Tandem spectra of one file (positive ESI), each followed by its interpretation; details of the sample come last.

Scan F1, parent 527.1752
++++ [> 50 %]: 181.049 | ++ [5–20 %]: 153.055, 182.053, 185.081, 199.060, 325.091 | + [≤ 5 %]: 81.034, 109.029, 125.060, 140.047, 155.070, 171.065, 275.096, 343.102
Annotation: Assigned ions: 325.091 C15H17O8+, 199.060 C9H11O5+, 185.081 C9H13O4+, 181.049 C9H9O4+, 155.070 C8H11O3+, 153.055 C8H9O3+. Tentatively COc1cc(C(=O)OCC2OC(Oc3cc(OC)c(OC)c(OC)c3)C(O)C(O)C2O)cc(OC)c1O or a related isomer (C24H30O13, [M+H]+). Likely class: Tannins. Estimated probability 0.53. tR 176 s.
Candidates for C24H30O13 [M+H]+, with the chance of each: COc1cc(C(=O)OCC2OC(Oc3cc(OC)c(OC)c(OC)c3)C(O)C(O)C2O)cc(OC)c1O (0.12); COc1cc(OC)c(OC2OC(COC(=O)c3cc(OC)c(O)c(OC)c3)C(O)C(O)C2O)c(OC)c1 (in silico) (0.04); other (0.84)

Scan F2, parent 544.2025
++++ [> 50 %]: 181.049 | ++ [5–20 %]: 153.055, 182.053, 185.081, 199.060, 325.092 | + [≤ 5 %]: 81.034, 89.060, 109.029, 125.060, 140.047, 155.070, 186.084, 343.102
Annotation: Fragment formulas: 343.102 C15H19O9+, 325.092 C15H17O8+, 199.060 C9H11O5+, 185.081 C9H13O4+, 181.049 C9H9O4+, 153.055 C8H9O3+. Tentatively COc1cc(C(=O)OCC2OC(Oc3cc(OC)c(OC)c(OC)c3)C(O)C(O)C2O)cc(OC)c1O or a related isomer (C24H30O13, [M+NH4]+). Likely class: Tannins. Estimated probability 0.53. tR 176 s.
Candidates for C24H30O13 [M+NH4]+, with the chance of each: COc1cc(C(=O)OCC2OC(Oc3cc(OC)c(OC)c(OC)c3)C(O)C(O)C2O)cc(OC)c1O (0.38); other (0.62)

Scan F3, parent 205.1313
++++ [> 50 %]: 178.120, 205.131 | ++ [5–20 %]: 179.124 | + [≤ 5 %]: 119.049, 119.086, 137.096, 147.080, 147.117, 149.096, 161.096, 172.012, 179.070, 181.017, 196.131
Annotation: Mass differences fit HCN to 178.120. Main product ions: 178.120 C9H17NNaO+, 149.096 C10H13O+. Best ion formula, uncertain: C10H18N2NaO+. Estimated probability 0.85. tR 177 s.

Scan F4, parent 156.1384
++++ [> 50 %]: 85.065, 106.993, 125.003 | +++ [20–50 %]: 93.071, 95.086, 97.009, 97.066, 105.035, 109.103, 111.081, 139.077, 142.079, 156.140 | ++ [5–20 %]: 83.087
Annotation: Mass differences fit C2H7N to 111.081, C3H9N to 97.066. Assigned ions: 111.081 C7H11O+, 95.086 C7H11+, 85.065 C5H9O+. The ion is C9H18NO+. tR 177 s.

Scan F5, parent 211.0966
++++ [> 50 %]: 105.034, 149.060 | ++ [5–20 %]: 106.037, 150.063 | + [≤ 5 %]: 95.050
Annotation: Main product ions: 149.060 C9H9O2+, 105.034 C7H5O+. [M+H]+ of C11H14O4, probably 2-(2-Hydroxyethoxy)ethyl benzoate, O=C(OCCOCCO)c1ccccc1. Likely class: Benzene and substituted derivatives. Estimated probability 0.76. tR 177 s.
Candidates for C11H14O4 [M+H]+, with the chance of each: 2-(2-Hydroxyethoxy)ethyl benzoate, O=C(OCCOCCO)c1ccccc1 (0.76); other (0.24)

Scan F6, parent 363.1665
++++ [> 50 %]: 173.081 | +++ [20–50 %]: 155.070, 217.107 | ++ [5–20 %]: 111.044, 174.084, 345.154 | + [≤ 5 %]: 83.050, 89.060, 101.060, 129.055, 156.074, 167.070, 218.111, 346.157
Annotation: Fragment formulas: 217.107 C10H17O5+, 173.081 C8H13O4+, 155.070 C8H11O3+. [M+H]+ of C16H26O9; best candidate, uncertain: O=C(O)CCCCC(=O)OCCOCCOC(=O)CCCCC(=O)O. Likely class: Carboxylic acids and derivatives. Estimated probability 0.56. tR 178 s.
Candidates for C16H26O9 [M+H]+, with the chance of each: O=C(O)CCCCC(=O)OCCOCCOC(=O)CCCCC(=O)O (0.56); other (0.44)

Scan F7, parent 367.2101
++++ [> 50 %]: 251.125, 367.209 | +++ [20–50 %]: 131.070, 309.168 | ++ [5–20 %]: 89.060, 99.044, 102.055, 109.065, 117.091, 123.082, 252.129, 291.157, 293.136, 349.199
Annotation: Probably not a sample metabolite as such: magnesium adduct ion, MgC16H36O5Cl+. Estimated probability 0.67. tR 179 s.

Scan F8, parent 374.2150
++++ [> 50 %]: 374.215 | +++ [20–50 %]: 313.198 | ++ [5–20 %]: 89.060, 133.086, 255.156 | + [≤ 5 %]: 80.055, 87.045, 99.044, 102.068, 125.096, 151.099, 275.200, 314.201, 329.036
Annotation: Small ions: 125.096 C8H13O+, 99.044 C5H7O2+, 89.060 C4H9O2+, 87.045 C4H7O2+. Commonly read as 89.060 (polyethylene glycol unit), though other structures fit. No formula scored well. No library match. tR 182 s.

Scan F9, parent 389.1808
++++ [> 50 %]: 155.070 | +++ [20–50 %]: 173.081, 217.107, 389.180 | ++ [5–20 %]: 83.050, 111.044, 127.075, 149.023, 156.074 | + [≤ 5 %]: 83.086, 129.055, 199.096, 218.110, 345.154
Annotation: Peaks explained: 173.081 C8H13O4+, 155.070 C8H11O3+. [M+H]+ of C18H28O9; best candidate, uncertain: 1,4,7,14,17-pentaoxacyclotricosane-8,13,18,23-tetrone, O=C1CCCCC(=O)OCCOC(=O)CCCCC(=O)OCCOCCO1. Estimated probability 0.53. tR 182 s.
Candidates for C18H28O9 [M+H]+, with the chance of each: 1,4,7,14,17-pentaoxacyclotricosane-8,13,18,23-tetrone, O=C1CCCCC(=O)OCCOC(=O)CCCCC(=O)OCCOCCO1 (0.53); other (0.47)

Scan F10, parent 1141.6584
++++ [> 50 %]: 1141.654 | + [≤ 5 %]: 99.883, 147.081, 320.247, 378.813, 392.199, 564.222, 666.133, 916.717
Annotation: Best ion formula, uncertain: C50H102NaO26+. Another ion of the same compound would help confirm this. tR 185 s.

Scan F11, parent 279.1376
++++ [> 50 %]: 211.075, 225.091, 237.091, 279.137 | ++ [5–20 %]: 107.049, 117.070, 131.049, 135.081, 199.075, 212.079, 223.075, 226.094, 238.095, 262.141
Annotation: Mass differences fit C3H6 to 237.091, C4H8 to 223.075, C5H8 to 211.075. Main product ions: 237.091 C16H13O2+, 225.091 C15H13O2+, 211.075 C14H11O2+. Tentatively Oc1ccc2cc1Oc1ccc(cc1)CCC=CC=CC2 or a related isomer (C19H18O2, [M+H]+). Estimated probability 0.51. tR 188 s.
Candidates for C19H18O2 [M+H]+, with the chance of each: Oc1ccc2cc1Oc1ccc(cc1)CCC=CC=CC2 (0.41); Oc1ccc2cc1-c1cc(ccc1O)CCC=CC=CC2 (0.03); other (0.56)

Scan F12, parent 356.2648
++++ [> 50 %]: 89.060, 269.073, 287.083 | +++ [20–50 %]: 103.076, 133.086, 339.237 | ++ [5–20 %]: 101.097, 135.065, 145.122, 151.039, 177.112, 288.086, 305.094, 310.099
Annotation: Peaks explained: 339.237 C16H35O7+, 103.076 C5H11O2+, 89.060 C4H9O2+. Best ion formula, uncertain: C16H38NO7+. Estimated probability 0.51. tR 191 s.
Candidates for C16H34O7 [M+NH4]+, with the chance of each: CCCCOCCOCCOCCOCCOCCOCCO (0.24); other (0.76)

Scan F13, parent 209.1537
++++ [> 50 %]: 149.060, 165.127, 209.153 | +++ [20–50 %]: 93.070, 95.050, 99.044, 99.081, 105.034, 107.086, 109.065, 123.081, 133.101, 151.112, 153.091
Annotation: Mass differences fit C4H8 to 153.091. Main product ions: 165.127 C11H17O+, 99.044 C5H7O2+. Ion C13H21O2+, likely [M+H]+ of C13H20O2; structure open. Estimated probability 0.86. tR 192 s.

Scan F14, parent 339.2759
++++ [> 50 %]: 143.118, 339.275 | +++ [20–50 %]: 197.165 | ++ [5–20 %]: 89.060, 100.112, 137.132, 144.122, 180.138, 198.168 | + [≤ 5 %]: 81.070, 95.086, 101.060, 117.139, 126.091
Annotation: Ion C18H35N4O2+, likely [M+H]+ of C18H34N4O2; structure open. Estimated probability 0.82. tR 192 s.
Candidates for C18H34N4O2 [M+H]+, with the chance of each: CC1(C)CC(N=C=O)CC(C)(CNC(=O)NCCCCCCN)C1 (in silico) (0.20); other (0.80)

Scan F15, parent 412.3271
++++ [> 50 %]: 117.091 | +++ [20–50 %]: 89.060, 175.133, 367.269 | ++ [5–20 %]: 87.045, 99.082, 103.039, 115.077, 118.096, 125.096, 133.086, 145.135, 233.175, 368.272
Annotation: Mass differences fit C2H7N to 367.269. Fragment formulas: 367.269 C18H39O7+, 175.133 C9H19O3+, 117.091 C6H13O2+, 89.060 C4H9O2+. Best ion formula, uncertain: C20H46NO7+. Estimated probability 0.56. tR 193 s.
Candidates for C20H42O7 [M+NH4]+, with the chance of each: CCOCC(C)OCC(C)OCC(C)OCC(C)OCC(C)OCC(C)O (0.21); CCOC(C)COC(C)COC(C)COC(C)COC(C)COC(C)CO (0.09); other (0.70)

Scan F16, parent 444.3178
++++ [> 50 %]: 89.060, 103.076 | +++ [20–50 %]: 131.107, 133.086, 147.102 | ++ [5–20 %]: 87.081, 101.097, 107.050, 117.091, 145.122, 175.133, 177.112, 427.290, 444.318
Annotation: Assigned ions: 147.102 C7H15O3+, 131.107 C7H15O2+, 103.076 C5H11O2+, 89.060 C4H9O2+. Ion C20H46NO9+, likely [M+NH4]+ of C20H42O9; structure open. Likely class: Organooxygen compounds. Estimated probability 0.82. tR 198 s.

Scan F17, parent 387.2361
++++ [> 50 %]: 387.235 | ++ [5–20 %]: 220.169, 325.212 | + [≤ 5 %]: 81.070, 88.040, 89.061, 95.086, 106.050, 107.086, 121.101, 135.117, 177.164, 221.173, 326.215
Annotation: Small ions: 121.101 C9H13+, 106.050 C3H8NO3+, 95.086 C7H11+, 88.040 C3H6NO2+, 81.070 C6H9+. No formula scored well. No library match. tR 200 s.

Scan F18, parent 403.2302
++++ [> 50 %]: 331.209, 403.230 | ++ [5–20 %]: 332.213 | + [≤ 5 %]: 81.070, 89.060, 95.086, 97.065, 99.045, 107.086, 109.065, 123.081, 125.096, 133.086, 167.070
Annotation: Ion C18H36NaO8+, likely [M+Na]+ of C18H36O8; structure open. This scan alone may not settle the call. Estimated probability 0.88. tR 202 s.
Candidates for C18H36O8 [M+Na]+, with the chance of each: CCC(C)COCCOCCOCCOCCOCCOCCC(=O)O (0.27); CCCCCOCCOCCOCCOCCOCCOCCC(=O)O (0.24); other (0.49)

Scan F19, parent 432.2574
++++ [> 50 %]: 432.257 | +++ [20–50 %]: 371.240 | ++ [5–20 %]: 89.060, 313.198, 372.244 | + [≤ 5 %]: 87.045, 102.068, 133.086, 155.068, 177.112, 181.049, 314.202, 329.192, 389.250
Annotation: Small ions: 89.060 C4H9O2+, 87.045 C4H7O2+. Commonly read as 89.060 (polyethylene glycol unit), though other structures fit. No formula scored well. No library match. tR 203 s.

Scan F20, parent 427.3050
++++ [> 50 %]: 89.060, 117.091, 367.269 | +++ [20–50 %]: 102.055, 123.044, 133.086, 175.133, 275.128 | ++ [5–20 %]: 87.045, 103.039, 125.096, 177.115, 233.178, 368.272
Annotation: Small ions: 123.044 C7H7O2+, 117.091 C6H13O2+, 102.055 C4H8NO2+, 89.060 C4H9O2+, 87.045 C4H7O2+. Commonly read as 89.060 (polyethylene glycol unit), though other structures fit. No formula scored well. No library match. tR 203 s.

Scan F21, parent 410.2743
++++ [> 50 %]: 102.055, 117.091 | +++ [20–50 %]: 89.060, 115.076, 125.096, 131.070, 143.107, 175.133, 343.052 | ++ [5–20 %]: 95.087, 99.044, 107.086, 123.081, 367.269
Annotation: Mass differences fit HNCO to 367.269. Peaks explained: 117.091 C6H13O2+, 102.055 C4H8NO2+. Best ion formula, uncertain: C19H40NO8+. Estimated probability 0.60. tR 203 s.

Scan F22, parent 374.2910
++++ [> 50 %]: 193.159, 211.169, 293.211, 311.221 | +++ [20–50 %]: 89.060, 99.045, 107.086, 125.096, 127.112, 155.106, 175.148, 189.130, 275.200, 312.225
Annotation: Best ion formula, uncertain: C20H40NO5+. This scan alone may not settle the call. Estimated probability 0.88. tR 204 s.

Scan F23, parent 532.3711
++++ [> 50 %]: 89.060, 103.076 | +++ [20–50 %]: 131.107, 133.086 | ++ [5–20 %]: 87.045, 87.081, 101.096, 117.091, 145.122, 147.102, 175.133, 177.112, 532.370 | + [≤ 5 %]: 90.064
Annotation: Best ion formula, uncertain: C24H54NO11+. This scan alone may not settle the call. Estimated probability 0.76. tR 205 s.

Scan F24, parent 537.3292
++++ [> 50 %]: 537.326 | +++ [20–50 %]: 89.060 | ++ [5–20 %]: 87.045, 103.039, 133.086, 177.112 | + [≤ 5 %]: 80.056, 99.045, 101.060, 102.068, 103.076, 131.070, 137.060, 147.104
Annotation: Small ions: 103.076 C5H11O2+, 103.039 C4H7O3+, 89.060 C4H9O2+, 87.045 C4H7O2+. Commonly read as 89.060 (polyethylene glycol unit), though other structures fit. No formula scored well. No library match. tR 206 s.

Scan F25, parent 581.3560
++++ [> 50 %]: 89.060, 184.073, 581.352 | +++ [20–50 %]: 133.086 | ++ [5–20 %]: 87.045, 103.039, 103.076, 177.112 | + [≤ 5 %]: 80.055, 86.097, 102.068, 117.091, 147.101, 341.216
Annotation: Small ions: 103.076 C5H11O2+, 103.039 C4H7O3+, 89.060 C4H9O2+, 87.045 C4H7O2+, 86.097 C5H12N+. Commonly read as 89.060 (polyethylene glycol unit), though other structures fit. No formula scored well. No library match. tR 209 s.

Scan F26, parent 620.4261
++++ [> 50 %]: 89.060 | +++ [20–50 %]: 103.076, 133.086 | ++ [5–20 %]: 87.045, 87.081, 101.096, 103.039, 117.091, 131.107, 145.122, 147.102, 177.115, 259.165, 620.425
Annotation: Small ions: 117.091 C6H13O2+, 103.076 C5H11O2+, 89.060 C4H9O2+, 87.081 C5H11O+, 87.045 C4H7O2+. Commonly read as 89.060 (polyethylene glycol unit), though other structures fit. Formula candidates: C34H58N3O7+, score 0.39. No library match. tR 210 s.

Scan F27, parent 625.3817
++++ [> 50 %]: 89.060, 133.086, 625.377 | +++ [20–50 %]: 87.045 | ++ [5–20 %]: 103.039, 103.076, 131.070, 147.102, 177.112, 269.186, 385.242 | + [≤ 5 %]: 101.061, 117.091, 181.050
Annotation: Small ions: 147.102 C7H15O3+, 103.076 C5H11O2+, 103.039 C4H7O3+, 89.060 C4H9O2+, 87.045 C4H7O2+. Commonly read as 89.060 (polyethylene glycol unit), though other structures fit. No formula scored well. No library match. tR 212 s.

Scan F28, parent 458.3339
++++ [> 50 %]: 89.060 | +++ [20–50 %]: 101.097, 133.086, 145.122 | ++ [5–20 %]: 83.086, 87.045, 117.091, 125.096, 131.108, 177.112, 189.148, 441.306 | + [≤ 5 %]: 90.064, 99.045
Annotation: Fragment formulas: 145.122 C8H17O2+, 89.060 C4H9O2+. Best ion formula, uncertain: C21H48NO9+. Estimated probability 0.68. tR 213 s.

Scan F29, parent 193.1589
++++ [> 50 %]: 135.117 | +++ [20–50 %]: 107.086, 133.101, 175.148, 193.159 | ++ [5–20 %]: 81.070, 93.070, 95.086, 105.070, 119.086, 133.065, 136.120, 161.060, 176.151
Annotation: Mass differences fit H2O to 175.148. Assigned ions: 175.148 C13H19+, 135.117 C10H15+, 107.086 C8H11+. Ion C13H21O+, likely [M+H]+ of C13H20O; structure open. Estimated probability 0.80. tR 213 s.
Candidates for C13H20O [M+H]+, with the chance of each: Ionone, CC(=O)C=CC1C(C)=CCCC1(C)C (0.10); 1-(3-methyl-6-prop-1-en-2-ylcyclohex-2-en-1-yl)propan-2-one, C=C(C)C1CCC(C)=CC1CC(C)=O (0.05); pseudoionone, CC(=O)C=CC=C(C)CCC=C(C)C (0.04); other (0.81)

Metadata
Listed for the study as a whole: Homo sapiens, environmental samples
MS platform: Orbitrap (Q-Exactive)
Study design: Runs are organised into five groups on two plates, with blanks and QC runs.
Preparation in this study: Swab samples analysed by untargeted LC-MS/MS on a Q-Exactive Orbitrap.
Material: swab
Accession: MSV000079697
